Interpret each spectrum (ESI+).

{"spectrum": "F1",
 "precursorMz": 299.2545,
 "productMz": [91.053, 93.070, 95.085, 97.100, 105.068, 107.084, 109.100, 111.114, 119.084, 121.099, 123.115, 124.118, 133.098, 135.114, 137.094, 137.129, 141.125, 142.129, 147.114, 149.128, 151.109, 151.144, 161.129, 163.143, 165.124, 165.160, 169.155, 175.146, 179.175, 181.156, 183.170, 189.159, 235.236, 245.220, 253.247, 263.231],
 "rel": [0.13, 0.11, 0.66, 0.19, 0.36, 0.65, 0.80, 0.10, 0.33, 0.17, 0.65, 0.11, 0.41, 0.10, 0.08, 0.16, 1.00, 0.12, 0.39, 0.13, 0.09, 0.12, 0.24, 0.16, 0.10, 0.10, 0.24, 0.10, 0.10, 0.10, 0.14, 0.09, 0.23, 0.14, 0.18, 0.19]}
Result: Ion formula probably C18H35O3+. A better scan would help confirm this. Eluted at 10.7 min.

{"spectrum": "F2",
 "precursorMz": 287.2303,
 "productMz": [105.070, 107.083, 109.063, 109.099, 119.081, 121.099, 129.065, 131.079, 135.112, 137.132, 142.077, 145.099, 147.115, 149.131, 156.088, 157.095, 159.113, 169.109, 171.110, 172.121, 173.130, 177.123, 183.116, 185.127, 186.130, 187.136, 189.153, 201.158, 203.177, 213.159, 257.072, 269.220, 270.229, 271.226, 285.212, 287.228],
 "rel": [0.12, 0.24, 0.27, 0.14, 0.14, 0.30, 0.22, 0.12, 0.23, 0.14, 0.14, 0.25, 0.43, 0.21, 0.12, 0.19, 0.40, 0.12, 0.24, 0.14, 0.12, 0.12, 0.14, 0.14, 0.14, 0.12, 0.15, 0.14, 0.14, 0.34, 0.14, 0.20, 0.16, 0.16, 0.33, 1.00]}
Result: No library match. Formula: undetermined. Precursor loses H2O to 269.220. Eluted at 11.5 min.

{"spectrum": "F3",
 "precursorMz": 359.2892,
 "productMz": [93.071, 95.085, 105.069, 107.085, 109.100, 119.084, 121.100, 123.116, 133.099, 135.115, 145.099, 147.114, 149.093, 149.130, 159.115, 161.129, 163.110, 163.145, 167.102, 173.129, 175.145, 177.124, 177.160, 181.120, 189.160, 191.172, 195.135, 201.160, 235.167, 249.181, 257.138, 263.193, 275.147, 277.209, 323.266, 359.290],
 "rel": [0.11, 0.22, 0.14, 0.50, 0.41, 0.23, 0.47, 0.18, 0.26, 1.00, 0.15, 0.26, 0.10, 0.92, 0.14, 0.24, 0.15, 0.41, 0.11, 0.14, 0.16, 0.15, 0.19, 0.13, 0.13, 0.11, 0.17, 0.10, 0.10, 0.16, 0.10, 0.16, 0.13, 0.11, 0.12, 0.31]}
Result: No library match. Ranked ion formulas (unconfirmed): C19H39N2O4+ (96% of fragment height). Precursor loses 2 H2O to 323.266. Small ions: 93.071 C7H9+. Eluted at 10.0 min.

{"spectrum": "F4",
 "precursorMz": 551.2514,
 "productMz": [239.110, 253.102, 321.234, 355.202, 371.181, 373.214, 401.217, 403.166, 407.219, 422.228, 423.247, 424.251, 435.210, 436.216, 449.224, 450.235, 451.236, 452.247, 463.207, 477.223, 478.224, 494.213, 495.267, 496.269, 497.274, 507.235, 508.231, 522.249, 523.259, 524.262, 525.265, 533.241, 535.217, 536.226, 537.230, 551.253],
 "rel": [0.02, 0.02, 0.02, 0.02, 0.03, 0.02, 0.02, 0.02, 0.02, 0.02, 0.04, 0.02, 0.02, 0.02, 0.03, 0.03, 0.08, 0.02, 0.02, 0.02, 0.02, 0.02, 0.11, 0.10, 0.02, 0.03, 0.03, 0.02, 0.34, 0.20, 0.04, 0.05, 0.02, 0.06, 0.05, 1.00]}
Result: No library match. Formula: undetermined. Precursor loses H2O to 533.241, CO to 523.259. Eluted at 10.9 min.

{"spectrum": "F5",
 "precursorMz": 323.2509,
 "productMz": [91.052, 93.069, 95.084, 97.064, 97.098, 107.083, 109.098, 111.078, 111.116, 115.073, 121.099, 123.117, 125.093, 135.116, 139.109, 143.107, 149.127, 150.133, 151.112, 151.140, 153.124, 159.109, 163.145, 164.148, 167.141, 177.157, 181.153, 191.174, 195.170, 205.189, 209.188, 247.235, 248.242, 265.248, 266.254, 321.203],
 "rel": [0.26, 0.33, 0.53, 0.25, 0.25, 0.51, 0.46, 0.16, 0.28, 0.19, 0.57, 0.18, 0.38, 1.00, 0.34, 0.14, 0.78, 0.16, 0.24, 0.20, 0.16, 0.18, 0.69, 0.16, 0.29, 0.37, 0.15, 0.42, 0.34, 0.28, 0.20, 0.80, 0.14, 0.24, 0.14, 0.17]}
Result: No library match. Formula: undetermined. Small ions: 149.127 C6H17N2O2+, 111.116 C8H15+. Eluted at 10.3 min.

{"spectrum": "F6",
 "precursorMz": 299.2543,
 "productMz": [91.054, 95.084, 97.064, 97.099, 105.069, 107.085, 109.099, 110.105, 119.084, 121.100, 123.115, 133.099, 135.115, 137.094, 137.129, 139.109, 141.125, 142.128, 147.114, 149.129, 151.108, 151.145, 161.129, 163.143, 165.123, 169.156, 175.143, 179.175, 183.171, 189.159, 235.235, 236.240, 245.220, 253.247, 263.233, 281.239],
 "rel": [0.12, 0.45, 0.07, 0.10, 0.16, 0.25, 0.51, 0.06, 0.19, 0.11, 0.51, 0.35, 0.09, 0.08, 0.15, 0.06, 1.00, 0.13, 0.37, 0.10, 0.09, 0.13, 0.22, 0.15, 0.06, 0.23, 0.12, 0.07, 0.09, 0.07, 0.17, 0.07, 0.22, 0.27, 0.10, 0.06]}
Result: Ion formula probably C18H35O3+. A better scan would help confirm this. Some main peaks are unassigned, so the spectrum may be mixed. Eluted at 10.7 min.

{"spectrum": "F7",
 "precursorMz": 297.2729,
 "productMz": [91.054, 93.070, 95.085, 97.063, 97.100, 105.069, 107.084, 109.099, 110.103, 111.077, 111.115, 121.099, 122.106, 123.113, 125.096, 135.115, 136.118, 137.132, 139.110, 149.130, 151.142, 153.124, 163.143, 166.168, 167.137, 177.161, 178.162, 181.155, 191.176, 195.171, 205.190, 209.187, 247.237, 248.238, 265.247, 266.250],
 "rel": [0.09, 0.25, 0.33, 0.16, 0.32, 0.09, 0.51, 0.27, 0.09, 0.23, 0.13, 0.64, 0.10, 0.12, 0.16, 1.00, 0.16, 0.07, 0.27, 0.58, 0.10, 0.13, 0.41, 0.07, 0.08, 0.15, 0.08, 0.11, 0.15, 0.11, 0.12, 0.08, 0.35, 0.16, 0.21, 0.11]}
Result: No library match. Formula: undetermined. Precursor loses CH4O to 265.247. Small ions: 97.100 C7H13+. Eluted at 12.0 min.

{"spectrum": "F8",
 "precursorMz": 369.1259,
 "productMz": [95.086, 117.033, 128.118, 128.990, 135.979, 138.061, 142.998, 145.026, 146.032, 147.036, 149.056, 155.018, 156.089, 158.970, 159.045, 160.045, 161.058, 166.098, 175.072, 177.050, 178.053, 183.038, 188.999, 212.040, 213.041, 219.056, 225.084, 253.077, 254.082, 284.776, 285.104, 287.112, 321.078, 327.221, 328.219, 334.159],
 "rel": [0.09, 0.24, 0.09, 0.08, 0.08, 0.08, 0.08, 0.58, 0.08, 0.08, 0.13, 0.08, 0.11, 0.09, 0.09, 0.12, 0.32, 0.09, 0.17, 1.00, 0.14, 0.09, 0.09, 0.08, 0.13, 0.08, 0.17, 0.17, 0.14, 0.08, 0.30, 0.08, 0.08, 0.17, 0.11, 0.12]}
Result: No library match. Ranked ion formulas (unconfirmed): C14H22N2NaO8+ (83% of fragment height). Small ions: 142.998 C5H3O5+, 95.086 C7H11+. Eluted at 12.1 min.

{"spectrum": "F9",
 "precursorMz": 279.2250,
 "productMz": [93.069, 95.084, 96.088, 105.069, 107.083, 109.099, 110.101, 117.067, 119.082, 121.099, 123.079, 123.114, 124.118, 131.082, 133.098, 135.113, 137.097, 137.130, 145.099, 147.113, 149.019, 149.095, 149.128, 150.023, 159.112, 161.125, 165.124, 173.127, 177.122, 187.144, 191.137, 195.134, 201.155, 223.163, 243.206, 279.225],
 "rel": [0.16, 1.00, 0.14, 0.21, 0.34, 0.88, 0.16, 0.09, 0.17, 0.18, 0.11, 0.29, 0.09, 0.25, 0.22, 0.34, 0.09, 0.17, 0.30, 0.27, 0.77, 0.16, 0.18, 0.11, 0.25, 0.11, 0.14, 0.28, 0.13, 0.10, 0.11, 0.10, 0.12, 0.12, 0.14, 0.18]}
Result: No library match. Formula: undetermined. Precursor loses 2 H2O to 243.206, C4H8 to 223.163. Eluted at 11.2 min.

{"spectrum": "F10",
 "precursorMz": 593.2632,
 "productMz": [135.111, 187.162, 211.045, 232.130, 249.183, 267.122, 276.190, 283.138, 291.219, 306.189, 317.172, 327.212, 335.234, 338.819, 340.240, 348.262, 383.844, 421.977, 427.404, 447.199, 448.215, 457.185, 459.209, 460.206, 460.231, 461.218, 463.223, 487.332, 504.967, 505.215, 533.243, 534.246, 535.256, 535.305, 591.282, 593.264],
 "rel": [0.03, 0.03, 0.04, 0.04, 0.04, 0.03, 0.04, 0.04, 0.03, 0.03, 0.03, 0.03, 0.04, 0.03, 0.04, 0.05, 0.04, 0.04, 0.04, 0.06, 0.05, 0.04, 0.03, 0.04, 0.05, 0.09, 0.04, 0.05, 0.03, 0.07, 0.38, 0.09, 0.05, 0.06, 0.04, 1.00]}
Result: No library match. Formula: undetermined. Precursor loses C2H4O2 to 533.243, C5H8O4 to 461.218. Eluted at 12.3 min.

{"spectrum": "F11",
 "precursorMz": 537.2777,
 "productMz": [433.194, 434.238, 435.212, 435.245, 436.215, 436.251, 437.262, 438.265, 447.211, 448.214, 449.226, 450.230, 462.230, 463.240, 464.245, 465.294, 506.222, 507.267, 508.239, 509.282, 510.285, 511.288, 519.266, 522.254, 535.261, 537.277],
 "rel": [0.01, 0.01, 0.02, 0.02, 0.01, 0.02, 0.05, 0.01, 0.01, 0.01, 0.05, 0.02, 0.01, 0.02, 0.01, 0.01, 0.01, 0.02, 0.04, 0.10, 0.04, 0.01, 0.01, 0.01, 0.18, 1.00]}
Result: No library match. Ranked ion formulas (unconfirmed): C22H41N4O11+ (91% of fragment height). Precursor loses CO to 509.282, CH2O to 507.267. Eluted at 12.5 min.

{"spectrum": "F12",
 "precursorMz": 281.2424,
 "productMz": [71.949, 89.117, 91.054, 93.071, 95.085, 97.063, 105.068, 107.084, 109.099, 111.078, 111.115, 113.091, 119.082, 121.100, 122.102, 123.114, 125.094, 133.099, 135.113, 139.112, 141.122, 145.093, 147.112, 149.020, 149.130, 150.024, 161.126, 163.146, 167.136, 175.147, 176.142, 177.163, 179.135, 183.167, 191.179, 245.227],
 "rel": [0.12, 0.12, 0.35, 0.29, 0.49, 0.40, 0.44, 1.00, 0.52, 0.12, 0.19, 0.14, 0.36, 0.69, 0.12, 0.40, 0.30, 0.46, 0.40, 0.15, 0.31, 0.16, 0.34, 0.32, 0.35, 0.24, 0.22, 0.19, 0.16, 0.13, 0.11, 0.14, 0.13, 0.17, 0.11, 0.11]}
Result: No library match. Formula: undetermined. Eluted at 10.7 min.

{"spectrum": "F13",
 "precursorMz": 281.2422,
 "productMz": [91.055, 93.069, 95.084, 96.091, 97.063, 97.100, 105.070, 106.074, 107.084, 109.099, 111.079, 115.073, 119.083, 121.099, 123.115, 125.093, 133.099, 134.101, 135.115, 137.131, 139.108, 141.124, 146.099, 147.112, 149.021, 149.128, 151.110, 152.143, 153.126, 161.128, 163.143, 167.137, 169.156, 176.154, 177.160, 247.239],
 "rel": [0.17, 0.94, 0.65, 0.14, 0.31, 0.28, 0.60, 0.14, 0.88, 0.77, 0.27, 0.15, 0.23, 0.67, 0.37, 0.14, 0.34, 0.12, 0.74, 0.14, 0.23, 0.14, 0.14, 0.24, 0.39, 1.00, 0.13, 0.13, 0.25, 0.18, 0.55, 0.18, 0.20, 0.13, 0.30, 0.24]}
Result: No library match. Formula: undetermined. Small ions: 163.143 C7H19N2O2+. Eluted at 10.7 min.

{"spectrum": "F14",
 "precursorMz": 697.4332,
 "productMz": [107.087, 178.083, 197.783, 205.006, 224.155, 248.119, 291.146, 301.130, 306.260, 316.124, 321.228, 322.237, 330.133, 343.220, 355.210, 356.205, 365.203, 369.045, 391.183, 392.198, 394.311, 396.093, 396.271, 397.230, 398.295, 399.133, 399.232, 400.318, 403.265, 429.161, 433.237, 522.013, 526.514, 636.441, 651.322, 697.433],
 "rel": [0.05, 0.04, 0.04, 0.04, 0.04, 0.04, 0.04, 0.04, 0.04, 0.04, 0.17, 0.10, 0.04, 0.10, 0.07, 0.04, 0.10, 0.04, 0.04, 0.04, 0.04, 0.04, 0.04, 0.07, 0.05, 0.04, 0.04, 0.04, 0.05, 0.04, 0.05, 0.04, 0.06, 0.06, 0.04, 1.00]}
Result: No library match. Formula: undetermined. Small ions: 107.087 C8H11+. Eluted at 11.0 min.

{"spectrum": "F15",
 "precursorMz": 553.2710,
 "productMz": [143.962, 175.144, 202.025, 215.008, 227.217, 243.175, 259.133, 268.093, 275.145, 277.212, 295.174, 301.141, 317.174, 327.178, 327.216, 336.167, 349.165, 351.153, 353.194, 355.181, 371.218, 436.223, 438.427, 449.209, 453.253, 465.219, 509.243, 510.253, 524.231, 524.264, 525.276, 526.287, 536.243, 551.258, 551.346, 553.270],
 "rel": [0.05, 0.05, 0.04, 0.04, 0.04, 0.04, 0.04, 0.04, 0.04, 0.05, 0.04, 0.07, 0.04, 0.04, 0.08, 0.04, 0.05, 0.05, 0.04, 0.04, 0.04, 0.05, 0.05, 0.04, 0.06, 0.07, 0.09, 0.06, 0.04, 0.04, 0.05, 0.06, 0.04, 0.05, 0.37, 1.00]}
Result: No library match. Formula: undetermined. Precursor loses NH3 to 536.243, CO to 525.276. Eluted at 10.2 min.

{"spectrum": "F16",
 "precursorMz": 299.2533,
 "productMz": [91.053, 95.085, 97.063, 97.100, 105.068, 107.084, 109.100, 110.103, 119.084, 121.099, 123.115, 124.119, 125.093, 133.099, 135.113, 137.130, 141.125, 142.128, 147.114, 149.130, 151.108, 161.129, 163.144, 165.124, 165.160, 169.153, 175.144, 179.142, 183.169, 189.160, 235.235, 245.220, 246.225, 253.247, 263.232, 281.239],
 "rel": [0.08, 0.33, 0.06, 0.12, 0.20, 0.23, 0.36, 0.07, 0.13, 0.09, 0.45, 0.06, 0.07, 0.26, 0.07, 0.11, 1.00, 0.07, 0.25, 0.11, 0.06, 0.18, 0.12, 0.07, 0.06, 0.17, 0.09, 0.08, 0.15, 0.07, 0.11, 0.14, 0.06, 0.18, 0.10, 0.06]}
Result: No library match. Formula: undetermined. Precursor loses 2 H2O to 263.232, CH2O2 to 253.247, 3 H2O to 245.220, CH2O2 + H2O to 235.235. Small ions: 97.100 C7H13+. Eluted at 10.7 min.

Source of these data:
Organism: Homo sapiens
MS platform: maXis
Study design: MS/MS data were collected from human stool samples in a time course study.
Material: stool
Method: maXis instrument, MS/MS
Title: Human Stool Study from Human Stool
MassIVE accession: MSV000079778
